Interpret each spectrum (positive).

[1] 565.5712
DOMINANT, >40%: 226.9519 282.2783 [C18H36NO+] 310.3094 [C20H40NO+]
INTERMEDIATE, 10-40%: 90.9768 158.9642 281.2951 [C18H37N2+] 283.2821 299.3051 [C18H39N2O+] 309.3264 [C20H41N2+] 311.3143 327.3380 [C20H43N2O+]
MINOR, <10%: 565.5686 [C36H73N2O2+ (precursor)]
Assignment: [M+H]+ of C36H72N2O2; probably N-[2-(hexadecanoylamino)ethyl]octadecanamide, CCCCCCCCCCCCCCCCCC(=O)NCCNC(=O)CCCCCCCCCCCCCCC or a near isomer. (p = 0.72). Observed at 416 s.
Candidates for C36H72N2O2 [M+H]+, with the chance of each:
  72% N-[2-(hexadecanoylamino)ethyl]octadecanamide, CCCCCCCCCCCCCCCCCC(=O)NCCNC(=O)CCCCCCCCCCCCCCC
  28% something else

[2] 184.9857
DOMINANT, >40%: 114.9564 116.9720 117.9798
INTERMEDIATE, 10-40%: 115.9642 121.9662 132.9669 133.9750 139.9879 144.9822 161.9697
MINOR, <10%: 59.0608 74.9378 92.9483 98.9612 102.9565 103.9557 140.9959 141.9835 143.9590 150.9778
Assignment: Reads as inorganic or metal-containing ion. (p = 0.80). Observed at 416 s.

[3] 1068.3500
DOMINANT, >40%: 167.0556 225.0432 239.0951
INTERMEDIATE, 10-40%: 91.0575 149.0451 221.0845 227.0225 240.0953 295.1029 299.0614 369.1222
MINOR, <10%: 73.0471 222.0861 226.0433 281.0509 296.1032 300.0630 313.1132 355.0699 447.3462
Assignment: Reads as siloxane background ion. (p = 0.95). Observed at 417 s.

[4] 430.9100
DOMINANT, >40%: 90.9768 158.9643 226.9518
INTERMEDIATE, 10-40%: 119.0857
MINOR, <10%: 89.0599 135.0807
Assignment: Reads as inorganic or metal-containing ion. (p = 0.80). Observed at 420 s.

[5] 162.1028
DOMINANT, >40%: 162.1027 [C9H12N3+ (precursor)]
INTERMEDIATE, 10-40%: 105.0337
MINOR, <10%: 80.0499 [C5H6N+ (C4H6N2 lost)] 90.9769 94.0652 [C6H8N+ (C3H4N2 lost)] 95.0602 [C5H7N2+ (C4H5N lost)] 105.0701 [C8H9+ (CH3N3 lost)] 119.0603 [C7H7N2+ (C2H5N lost)] 121.0162 121.0763 [C7H9N2+ (C2H3N lost)] 122.0715 [C6H8N3+ (C3H4 lost)] 122.0839 [C7H10N2+•] 122.0966 [C8H12N+ (CN2 lost)] 123.0794 [C6H9N3+•] 135.0917 [C8H11N2+ (HCN lost)] 136.0873 [C7H10N3+ (C2H2 lost)] 139.0267 140.0815 145.0759 [C9H9N2+ (NH3 lost)] 146.0712 [C8H8N3+ (CH4 lost)] 146.0967 147.0793
Assignment: The ion is C9H12N3+. (p = 0.96). Observed at 420 s.

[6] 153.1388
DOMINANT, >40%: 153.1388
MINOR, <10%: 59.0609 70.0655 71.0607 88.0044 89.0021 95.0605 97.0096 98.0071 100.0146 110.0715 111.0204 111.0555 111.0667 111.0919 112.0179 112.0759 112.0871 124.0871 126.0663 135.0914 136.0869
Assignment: Ion formula probably C9H17N2+. A better scan would help confirm this. Observed at 422 s.

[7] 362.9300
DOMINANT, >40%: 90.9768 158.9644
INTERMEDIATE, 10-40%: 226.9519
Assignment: Likely salt cluster ion: C2H9O10SNa6+. (p = 0.97). Observed at 422 s.

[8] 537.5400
DOMINANT, >40%: 264.2687 [C18H34N+] 282.2784 [C18H36NO+]
INTERMEDIATE, 10-40%: 281.2955 [C18H37N2+] 283.2822 299.3051 [C18H39N2O+]
MINOR, <10%: 252.2683 [C17H34N+] 537.5371 [C34H69N2O2+ (precursor)]
Assignment: [M+H]+ of C34H68N2O2; a weak lead is N-[2-(hexadecanoylamino)ethyl]hexadecanamide, CCCCCCCCCCCCCCCC(=O)NCCNC(=O)CCCCCCCCCCCCCCC or something close to it. (p = 0.69). Observed at 423 s.
Candidates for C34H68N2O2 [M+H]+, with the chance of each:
  69% N-[2-(hexadecanoylamino)ethyl]hexadecanamide, CCCCCCCCCCCCCCCC(=O)NCCNC(=O)CCCCCCCCCCCCCCC
  31% something else

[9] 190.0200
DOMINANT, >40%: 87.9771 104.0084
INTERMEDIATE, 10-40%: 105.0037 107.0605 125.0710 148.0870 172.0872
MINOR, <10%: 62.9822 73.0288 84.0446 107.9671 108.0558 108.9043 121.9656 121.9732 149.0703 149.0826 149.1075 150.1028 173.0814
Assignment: No confident match or formula. Observed at 427 s.

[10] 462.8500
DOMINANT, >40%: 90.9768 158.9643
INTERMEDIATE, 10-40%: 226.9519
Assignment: Likely salt cluster ion: C4H8O10Cl2Na6K+. (p = 0.87). Observed at 428 s.

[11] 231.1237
DOMINANT, >40%: 231.1234 [C12H15N4O+ (precursor)]
INTERMEDIATE, 10-40%: 83.0606 [C4H7N2+ (C8H8N2O lost)] 87.9771 90.9767 104.0084 107.0604 [C6H7N2+ (C6H8N2O lost)] 148.0871 [C8H10N3+ (C4H5NO lost)] 149.0712 [C8H9N2O+ (C4H6N2 lost)] 150.0661 [C7H8N3O+ (C5H7N lost)] 162.9980 189.1135 [C10H13N4+ (C2H2O lost)] 190.0972 [C10H12N3O+ (C2H3N lost)]
MINOR, <10%: 82.0652 [C5H8N+ (C7H7N3O lost)] 105.0041 118.9493 121.9724 147.0139 165.9621 167.9617 173.0303 184.8885 190.1335
Assignment: Ion formula probably C12H15N4O+. This spectrum alone may not be enough to confirm it. (p = 0.81). Observed at 428 s.

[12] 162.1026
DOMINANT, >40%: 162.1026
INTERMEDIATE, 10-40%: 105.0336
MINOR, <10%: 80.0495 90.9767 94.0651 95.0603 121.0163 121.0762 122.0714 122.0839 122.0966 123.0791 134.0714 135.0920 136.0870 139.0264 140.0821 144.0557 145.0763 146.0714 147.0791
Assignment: Ion C9H12N3+, likely [M+H]+ of C9H11N3; structure open. Observed at 431 s.

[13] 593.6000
DOMINANT, >40%: 310.3094 [C20H40NO+]
INTERMEDIATE, 10-40%: 309.3261 [C20H41N2+] 311.3135 327.3371 [C20H43N2O+]
MINOR, <10%: 264.2688 593.5989 [C38H77N2O2+ (precursor)]
Assignment: [M+H]+ of C38H76N2O2; probably CCCCCCCCCCCCCCCCCC(=O)NCCNC(=O)CCCCCCCCCCCCCCCCC or a near isomer. (p = 0.75). Observed at 433 s.
Candidates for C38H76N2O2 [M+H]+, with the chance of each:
  75% CCCCCCCCCCCCCCCCCC(=O)NCCNC(=O)CCCCCCCCCCCCCCCCC
  25% something else

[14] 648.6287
DOMINANT, >40%: 262.2529 [C18H32N+]
INTERMEDIATE, 10-40%: 59.0497 [C3H7O+] 250.2538 [C17H32N+] 263.2562 264.2684 [C18H34N+] 280.2645 [C18H34NO+]
MINOR, <10%: 57.0341 [C3H5O+] 82.0654 117.0912 [C6H13O2+] 255.2314 [C16H31O2+] 265.2723
Assignment: Ion C42H82NO3+, likely [M+H]+ of C42H81NO3; structure open. Class: Sphingolipids. (p = 0.89). Observed at 434 s.

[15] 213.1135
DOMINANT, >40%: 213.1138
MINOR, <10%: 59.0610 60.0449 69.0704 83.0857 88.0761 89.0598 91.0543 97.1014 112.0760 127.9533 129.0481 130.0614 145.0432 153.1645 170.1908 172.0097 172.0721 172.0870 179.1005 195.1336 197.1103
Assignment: Ion formula probably C12H13N4+. This ion alone may not settle the call. Observed at 435 s.

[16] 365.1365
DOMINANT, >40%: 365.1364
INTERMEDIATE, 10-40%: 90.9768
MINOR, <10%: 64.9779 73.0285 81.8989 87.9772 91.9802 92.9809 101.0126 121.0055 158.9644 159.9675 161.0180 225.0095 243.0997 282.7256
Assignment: The ion is C20H22NaO5+. This ion alone may not settle the call. Observed at 435 s.

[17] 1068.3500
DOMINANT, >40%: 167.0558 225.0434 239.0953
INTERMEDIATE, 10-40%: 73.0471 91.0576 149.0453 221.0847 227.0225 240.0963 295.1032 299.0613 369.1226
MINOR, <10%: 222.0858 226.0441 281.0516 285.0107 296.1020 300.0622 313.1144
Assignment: Reads as siloxane background ion. (p = 0.95). Observed at 437 s.

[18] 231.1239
DOMINANT, >40%: 231.1235 [C12H15N4O+ (precursor)]
INTERMEDIATE, 10-40%: 83.0607 [C4H7N2+ (C8H8N2O lost)] 87.9772 90.9769 104.0084 148.0871 [C8H10N3+ (C4H5NO lost)] 149.0714 [C8H9N2O+ (C4H6N2 lost)] 150.0663 [C7H8N3O+ (C5H7N lost)] 162.9981 189.1144 [C10H13N4+ (C2H2O lost)] 190.0975 [C10H12N3O+ (C2H3N lost)]
MINOR, <10%: 105.0033 107.0604 [C6H7N2+ (C6H8N2O lost)] 118.9490 121.9722 123.9721 124.0867 [C6H10N3+ (C6H5NO lost)] 147.0139 165.9626 167.9624 184.8883 190.0579
Assignment: Ion formula probably C12H15N4O+. (p = 0.64). Observed at 439 s.

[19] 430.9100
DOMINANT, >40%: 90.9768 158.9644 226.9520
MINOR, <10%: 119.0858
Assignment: Reads as inorganic or metal-containing ion. (p = 0.80). Observed at 441 s.

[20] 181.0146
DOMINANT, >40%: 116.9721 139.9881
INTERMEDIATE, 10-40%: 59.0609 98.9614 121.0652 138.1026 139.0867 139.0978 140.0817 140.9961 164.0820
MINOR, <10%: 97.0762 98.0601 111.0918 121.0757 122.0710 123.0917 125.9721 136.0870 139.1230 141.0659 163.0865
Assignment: Likely nickel adduct ion: NiC6H9N3+. (p = 0.54). Observed at 442 s.

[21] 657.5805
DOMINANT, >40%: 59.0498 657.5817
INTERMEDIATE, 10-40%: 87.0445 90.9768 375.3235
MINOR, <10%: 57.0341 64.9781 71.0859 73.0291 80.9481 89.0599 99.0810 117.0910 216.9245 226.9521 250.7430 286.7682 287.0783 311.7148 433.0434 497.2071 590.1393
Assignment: Fragments with one fitting formula: 89.0599 C4H9O2+, 87.0445 C4H7O2+, 73.0291 C3H5O2+, 71.0859 C5H11+, 59.0498 C3H7O+, 57.0341 C3H5O+. Possible markers: 89.0599 (polyethylene glycol unit). Observed at 442 s.

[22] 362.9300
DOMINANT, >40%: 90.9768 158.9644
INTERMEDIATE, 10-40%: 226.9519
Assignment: Likely salt cluster ion: C2H9O10SNa6+. (p = 0.97). Observed at 443 s.

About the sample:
Species: Homo sapiens
Acquired on: Q Exactive
Study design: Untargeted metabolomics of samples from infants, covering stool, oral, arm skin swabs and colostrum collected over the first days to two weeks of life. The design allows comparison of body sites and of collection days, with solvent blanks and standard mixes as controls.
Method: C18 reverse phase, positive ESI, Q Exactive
Extract: ethanol-water (9:1)
Time: day 8
Material: feces
Keywords: SEED, untargeted metabolomics, fecal
Accession: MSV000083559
